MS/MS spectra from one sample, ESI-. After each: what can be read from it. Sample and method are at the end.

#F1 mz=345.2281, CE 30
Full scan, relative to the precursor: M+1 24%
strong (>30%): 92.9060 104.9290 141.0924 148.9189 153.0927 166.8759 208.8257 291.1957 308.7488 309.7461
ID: Neutral losses: 3 H2O to 291.1957. Ion formula probably C18H33O6-. Another ion of the same compound would help confirm this. Much of the strong signal is not assigned to this ion. Observed at 5.2 min.

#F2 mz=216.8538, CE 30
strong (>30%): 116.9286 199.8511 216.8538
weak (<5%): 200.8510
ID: Likely inorganic or metal-containing ion. Confidence 0.80. Observed at 5.0 min.

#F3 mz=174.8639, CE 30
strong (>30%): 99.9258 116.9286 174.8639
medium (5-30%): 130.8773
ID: Likely inorganic or metal-containing ion. Confidence 0.80. Observed at 5.4 min.

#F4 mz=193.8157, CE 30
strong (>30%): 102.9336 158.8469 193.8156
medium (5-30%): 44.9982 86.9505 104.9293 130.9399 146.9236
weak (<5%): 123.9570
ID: Likely inorganic or metal-containing ion. Confidence 0.80. The spectrum may be mixed. Observed at 5.0 min.

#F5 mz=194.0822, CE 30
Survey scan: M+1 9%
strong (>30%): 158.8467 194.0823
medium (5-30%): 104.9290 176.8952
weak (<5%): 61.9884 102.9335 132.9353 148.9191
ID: Likely inorganic or metal-containing ion. Confidence 0.80. Observed at 5.3 min.

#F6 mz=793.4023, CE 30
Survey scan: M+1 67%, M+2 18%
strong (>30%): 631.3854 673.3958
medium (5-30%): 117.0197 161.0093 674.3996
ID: [M-H]- of C41H62O15; a weak lead is Betavulgaroside IV, CC1(C)CCC2(C(=O)O)CCC3(C)C(=CCC4C5(C)CCC(OC6OC(C(=O)O)C(O)C(OC(OCC(=O)O)C(O)C(=O)O)C6O)C(C)(C)C5CCC43C)C2C1 or something close to it. Class: Prenol lipids. Confidence 0.66. Observed at 5.2 min.
Chance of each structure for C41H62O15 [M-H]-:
0.66 Betavulgaroside IV, CC1(C)CCC2(C(=O)O)CCC3(C)C(=CCC4C5(C)CCC(OC6OC(C(=O)O)C(O)C(OC(OCC(=O)O)C(O)C(=O)O)C6O)C(C)(C)C5CCC43C)C2C1
0.34 something else

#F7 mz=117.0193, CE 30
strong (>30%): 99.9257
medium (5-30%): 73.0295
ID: Composition C4H5O4-; not identified further. The spectrum may be mixed. Observed at 5.4 min.

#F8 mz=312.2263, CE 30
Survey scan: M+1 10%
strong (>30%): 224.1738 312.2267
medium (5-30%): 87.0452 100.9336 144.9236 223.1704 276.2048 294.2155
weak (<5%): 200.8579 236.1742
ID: Neutral losses: H2O to 294.2155, 2 H2O to 276.2048. Composition C18H31O4-; not identified further. The selected precursor is its M+1 isotope peak. Observed at 5.1 min.

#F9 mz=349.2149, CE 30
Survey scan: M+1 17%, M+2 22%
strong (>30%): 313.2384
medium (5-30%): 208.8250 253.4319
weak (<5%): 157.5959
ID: Neutral losses: HCl to 313.2384. Ion formula probably C18H34ClO4-. Confidence 0.83. Observed at 5.2 min.

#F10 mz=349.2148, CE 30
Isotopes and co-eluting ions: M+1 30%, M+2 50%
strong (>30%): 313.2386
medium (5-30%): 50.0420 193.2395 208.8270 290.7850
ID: Neutral losses: HCl to 313.2386. Ion C18H34ClO4-, likely [M+Cl]- of C18H34O4; structure open. Confidence 0.79. Observed at 5.3 min.

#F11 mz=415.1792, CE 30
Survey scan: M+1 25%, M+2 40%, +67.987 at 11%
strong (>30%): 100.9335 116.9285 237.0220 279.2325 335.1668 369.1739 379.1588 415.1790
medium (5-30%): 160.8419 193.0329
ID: Neutral losses: 2 H2O to 379.1588, CH2O2 to 369.1739. Observed at 5.5 min.

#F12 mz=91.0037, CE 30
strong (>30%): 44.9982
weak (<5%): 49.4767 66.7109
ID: Neutral losses: CH2O2 to 44.9982. Composition C2H3O4-; not identified further. A better scan would help confirm this. Confidence 0.96. Observed at 5.4 min.

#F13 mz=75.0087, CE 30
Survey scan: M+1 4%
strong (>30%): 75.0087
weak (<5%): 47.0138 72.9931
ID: Neutral losses: CO to 47.0138. Composition C2H3O3-; not identified further. A better scan would help confirm this. Observed at 5.6 min.

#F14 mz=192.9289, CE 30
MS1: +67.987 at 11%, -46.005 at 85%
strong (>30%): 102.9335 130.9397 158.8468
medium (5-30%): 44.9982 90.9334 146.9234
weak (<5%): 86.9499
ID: Likely inorganic or metal-containing ion. Confidence 0.80. Observed at 5.2 min.

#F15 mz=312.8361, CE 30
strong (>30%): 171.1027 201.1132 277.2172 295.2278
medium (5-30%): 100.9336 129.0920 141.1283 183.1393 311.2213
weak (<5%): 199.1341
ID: Likely inorganic or metal-containing ion. A better scan would help confirm this. Confidence 0.78. The spectrum may be mixed. Observed at 5.3 min.

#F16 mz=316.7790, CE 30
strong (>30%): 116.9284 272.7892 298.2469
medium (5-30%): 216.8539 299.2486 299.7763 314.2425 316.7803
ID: Likely inorganic or metal-containing ion. A better scan would help confirm this. Confidence 0.78. The spectrum may be mixed. Observed at 5.5 min.

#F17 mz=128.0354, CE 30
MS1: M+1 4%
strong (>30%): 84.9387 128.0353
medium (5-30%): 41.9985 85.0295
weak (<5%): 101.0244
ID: Neutral losses: HNCO to 85.0295. Composition C5H6NO3-; not identified further. Observed at 5.4 min.

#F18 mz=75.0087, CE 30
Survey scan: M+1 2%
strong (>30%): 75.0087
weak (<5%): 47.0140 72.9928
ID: Neutral losses: CO to 47.0140. Composition C2H3O3-; not identified further. A better scan would help confirm this. Observed at 5.5 min.

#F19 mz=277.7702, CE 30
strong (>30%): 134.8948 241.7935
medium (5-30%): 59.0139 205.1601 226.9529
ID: Likely inorganic or metal-containing ion. Confidence 0.80. Observed at 5.1 min.

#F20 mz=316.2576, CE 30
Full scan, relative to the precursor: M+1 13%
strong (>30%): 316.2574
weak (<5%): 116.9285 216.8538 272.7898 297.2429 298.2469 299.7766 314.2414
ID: Neutral losses: H2O to 298.2469. Composition C18H35O4-; not identified further. The selected precursor is its M+1 isotope peak. Observed at 5.5 min.

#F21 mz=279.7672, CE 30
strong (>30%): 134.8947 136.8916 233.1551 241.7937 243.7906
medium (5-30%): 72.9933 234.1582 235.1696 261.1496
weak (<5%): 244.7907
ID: Likely inorganic or metal-containing ion. A better scan would help confirm this. Confidence 0.78. Observed at 5.4 min.

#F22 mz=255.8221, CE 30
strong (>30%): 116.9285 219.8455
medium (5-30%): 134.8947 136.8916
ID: Likely inorganic or metal-containing ion. Confidence 0.80. Observed at 5.4 min.

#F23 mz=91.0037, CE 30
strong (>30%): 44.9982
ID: Neutral losses: CH2O2 to 44.9982. Composition C2H3O4-; not identified further. A better scan would help confirm this. Confidence 0.93. Observed at 5.1 min.

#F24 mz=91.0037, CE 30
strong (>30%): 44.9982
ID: Neutral losses: CH2O2 to 44.9982. Composition C2H3O4-; not identified further. A better scan would help confirm this. Confidence 0.94. Observed at 5.3 min.

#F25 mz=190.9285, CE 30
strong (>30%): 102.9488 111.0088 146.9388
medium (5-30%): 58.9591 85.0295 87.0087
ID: Likely inorganic or metal-containing ion. Confidence 0.80. The spectrum may be mixed. Observed at 5.5 min.

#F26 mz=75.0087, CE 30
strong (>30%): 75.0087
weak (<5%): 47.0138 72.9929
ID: Neutral losses: CO to 47.0138. Composition C2H3O3-; not identified further. A better scan would help confirm this. Observed at 5.5 min.

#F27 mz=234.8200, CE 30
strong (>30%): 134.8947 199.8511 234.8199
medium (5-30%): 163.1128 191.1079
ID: Likely inorganic or metal-containing ion. Confidence 0.80. Observed at 5.1 min.

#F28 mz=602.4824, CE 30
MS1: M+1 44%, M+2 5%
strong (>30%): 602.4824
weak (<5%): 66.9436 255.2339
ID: Ion formula probably C34H68NO5S-. Observed at 5.4 min.

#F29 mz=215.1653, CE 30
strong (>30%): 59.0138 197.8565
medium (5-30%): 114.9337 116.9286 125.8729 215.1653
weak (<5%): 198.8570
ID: [M-H]- of C12H24O3; a weak lead is 3-hydroxylauric acid, CCCCCCCCCC(O)CC(=O)O or something close to it. Class: Fatty Acyls. Confidence 0.68. The spectrum may be mixed. Observed at 5.3 min.
Chance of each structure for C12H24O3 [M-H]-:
0.68 3-hydroxylauric acid, CCCCCCCCCC(O)CC(=O)O
0.32 something else

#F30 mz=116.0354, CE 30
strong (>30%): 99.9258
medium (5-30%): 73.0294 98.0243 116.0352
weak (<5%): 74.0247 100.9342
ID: Ion C4H6NO3-, likely [M-H]- of C4H7NO3; structure open. The spectrum may be mixed. Observed at 5.1 min.

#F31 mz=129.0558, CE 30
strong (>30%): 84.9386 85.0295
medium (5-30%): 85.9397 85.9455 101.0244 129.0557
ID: Composition C6H9O3-; not identified further. Much of the strong signal is not assigned to this ion. The spectrum may be mixed. Observed at 5.4 min.

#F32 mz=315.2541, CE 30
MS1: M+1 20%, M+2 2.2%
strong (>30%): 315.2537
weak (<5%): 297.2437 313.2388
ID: Neutral losses: H2O to 297.2437. [M-H]- of C18H36O4; a weak lead is 11,18-dihydroxyoctadecanoic acid, O=C(O)CCCCCCCCCC(O)CCCCCCCO or something close to it. Class: Fatty Acyls. Confidence 0.51. Observed at 5.5 min.
Chance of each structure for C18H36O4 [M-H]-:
0.10 11,18-dihydroxyoctadecanoic acid, O=C(O)CCCCCCCCCC(O)CCCCCCCO
0.10 9,18-dihydroxyoctadecanoic acid, O=C(O)CCCCCCCC(O)CCCCCCCCCO
0.08 10,18-dihydroxyoctadecanoic acid, O=C(O)CCCCCCCCC(O)CCCCCCCCO
0.06 9,10-Dihydroxystearic acid, CCCCCCCCC(O)C(O)CCCCCCCC(=O)O
0.05 12,18-dihydroxyoctadecanoate, O=C(O)CCCCCCCCCCC(O)CCCCCCO
0.61 something else

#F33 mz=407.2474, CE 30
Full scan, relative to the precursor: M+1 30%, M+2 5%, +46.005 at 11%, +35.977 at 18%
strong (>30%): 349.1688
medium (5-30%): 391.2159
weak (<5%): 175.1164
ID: Candidate ion formulas, none certain: C20H39O6S- (76% of fragment height); C22H36N2O3P- (67% of fragment height). Observed at 5.7 min.

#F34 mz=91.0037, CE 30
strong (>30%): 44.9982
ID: Neutral losses: CH2O2 to 44.9982. Composition C2H3O4-; not identified further. A better scan would help confirm this. Confidence 0.96. Observed at 5.3 min.

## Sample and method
Organism: Lacticaseibacillus casei
Acquired on: Thermo Orbitrap Exploris 120
Preparation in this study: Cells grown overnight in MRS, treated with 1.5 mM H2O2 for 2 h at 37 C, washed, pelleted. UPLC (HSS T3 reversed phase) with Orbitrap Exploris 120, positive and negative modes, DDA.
Genotype: evolved strain
Time: 2 hours
Material: bacterial cells
Medium: MRS
Dose: 1.5 mM
Treatment: hydrogen peroxide oxidative stress
Method: negative ion mode, reversed phase
Title: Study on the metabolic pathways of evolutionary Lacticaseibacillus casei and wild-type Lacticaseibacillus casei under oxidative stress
